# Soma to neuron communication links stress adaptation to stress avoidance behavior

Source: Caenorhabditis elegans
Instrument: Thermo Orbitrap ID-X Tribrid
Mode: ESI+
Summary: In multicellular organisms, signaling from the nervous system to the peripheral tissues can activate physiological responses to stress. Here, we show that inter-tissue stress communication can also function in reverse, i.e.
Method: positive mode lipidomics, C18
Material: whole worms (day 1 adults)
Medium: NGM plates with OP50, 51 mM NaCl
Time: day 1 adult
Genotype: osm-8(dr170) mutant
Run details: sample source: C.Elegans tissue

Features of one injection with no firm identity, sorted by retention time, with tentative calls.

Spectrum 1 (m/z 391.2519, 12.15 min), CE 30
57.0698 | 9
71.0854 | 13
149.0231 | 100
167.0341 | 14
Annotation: Fragments with one fitting formula: 71.0854 C5H11+, 57.0698 C4H9+. The spectrum may be mixed.

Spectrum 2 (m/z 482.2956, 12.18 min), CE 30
53.9375 | 26
68.8880 | 25
89.0596 | 100 <C4H9O2+>
133.0858 | 99 <C6H13O3+>
174.9112 | 24
230.1796 | 26
Annotation: Composition C22H44NO10+; not identified further. A better scan would help confirm this. The spectrum may be mixed.

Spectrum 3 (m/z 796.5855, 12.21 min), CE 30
86.0963 | 3
184.0732 | 100 <C5H15NO4P+>
796.5874 | 2 <C45H83NO8P+ (precursor)>
Annotation: Tentative composition C45H83NO8P+.

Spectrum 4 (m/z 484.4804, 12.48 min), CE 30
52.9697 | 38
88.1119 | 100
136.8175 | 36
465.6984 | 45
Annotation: Tentative composition C31H63O3+. What was isolated is the M+1 isotope of that ion. The spectrum may be mixed.

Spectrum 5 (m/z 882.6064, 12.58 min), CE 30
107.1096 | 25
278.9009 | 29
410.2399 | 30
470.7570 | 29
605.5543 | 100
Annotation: Tentative composition C45H89NO13P+.

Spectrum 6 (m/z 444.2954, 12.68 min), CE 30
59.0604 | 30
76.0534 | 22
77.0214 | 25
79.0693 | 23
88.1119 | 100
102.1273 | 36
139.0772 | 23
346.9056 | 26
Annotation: Fragments with one fitting formula: 102.1273 C6H16N+, 88.1119 C5H14N+, 59.0604 C2H7N2+. The spectrum may be mixed.

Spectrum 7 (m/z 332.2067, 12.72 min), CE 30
62.9627 | 45
63.9213 | 43
88.1118 | 100
101.0590 | 50 <C5H9O2+>
167.1059 | 56 <C10H15O2+>
169.0857 | 97 <C9H13O3+>
187.1070 | 43
Annotation: Tentative composition C16H30NO6+. This spectrum alone may not be enough to confirm it.

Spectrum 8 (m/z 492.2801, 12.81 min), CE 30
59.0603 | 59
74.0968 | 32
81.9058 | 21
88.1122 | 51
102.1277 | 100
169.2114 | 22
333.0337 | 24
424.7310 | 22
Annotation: Fragments with one fitting formula: 102.1277 C6H16N+, 88.1122 C5H14N+, 59.0603 C2H7N2+. The spectrum may be mixed.

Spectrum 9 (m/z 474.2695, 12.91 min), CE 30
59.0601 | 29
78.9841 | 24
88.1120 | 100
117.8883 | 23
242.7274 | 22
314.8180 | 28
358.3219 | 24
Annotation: Fragments with one fitting formula: 88.1120 C5H14N+, 59.0601 C2H7N2+. The spectrum may be mixed.

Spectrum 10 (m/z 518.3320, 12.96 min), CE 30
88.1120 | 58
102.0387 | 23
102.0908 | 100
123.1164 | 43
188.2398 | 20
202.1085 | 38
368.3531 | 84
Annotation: Fragments with one fitting formula: 123.1164 C9H15+, 102.0908 C5H12NO+, 88.1120 C5H14N+. The spectrum may be mixed.

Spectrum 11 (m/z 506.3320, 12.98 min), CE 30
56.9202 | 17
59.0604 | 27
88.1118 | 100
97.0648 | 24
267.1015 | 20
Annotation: Fragments with one fitting formula: 97.0648 C6H9O+, 88.1118 C5H14N+, 59.0604 C2H7N2+.

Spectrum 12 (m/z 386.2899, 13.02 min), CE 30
59.0217 | 30
85.0829 | 29
88.1120 | 100 <C5H14N+>
102.1277 | 37 <C6H16N+>
341.2878 | 32
Annotation: Tentative composition C21H40NO5+. The spectrum may be mixed.
Candidates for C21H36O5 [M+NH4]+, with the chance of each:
- Carboprost, CCCCCC(C)(O)C=CC1C(O)CC(O)C1CC=CCCCC(=O)O, p=0.26
- not listed, p=0.74

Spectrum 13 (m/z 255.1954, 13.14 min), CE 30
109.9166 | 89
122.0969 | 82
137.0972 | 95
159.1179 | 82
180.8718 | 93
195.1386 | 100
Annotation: Tentative composition C15H27O3+. The spectrum may be mixed.

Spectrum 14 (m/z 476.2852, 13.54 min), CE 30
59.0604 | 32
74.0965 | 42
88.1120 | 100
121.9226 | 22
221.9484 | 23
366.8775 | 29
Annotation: Fragments with one fitting formula: 88.1120 C5H14N+, 74.0965 C4H12N+, 59.0604 C2H7N2+. The spectrum may be mixed.

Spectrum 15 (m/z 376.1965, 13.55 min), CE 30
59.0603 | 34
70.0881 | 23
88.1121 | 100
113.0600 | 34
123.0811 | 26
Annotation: Fragments with one fitting formula: 113.0600 C6H9O2+, 88.1121 C5H14N+, 59.0603 C2H7N2+. The spectrum may be mixed.
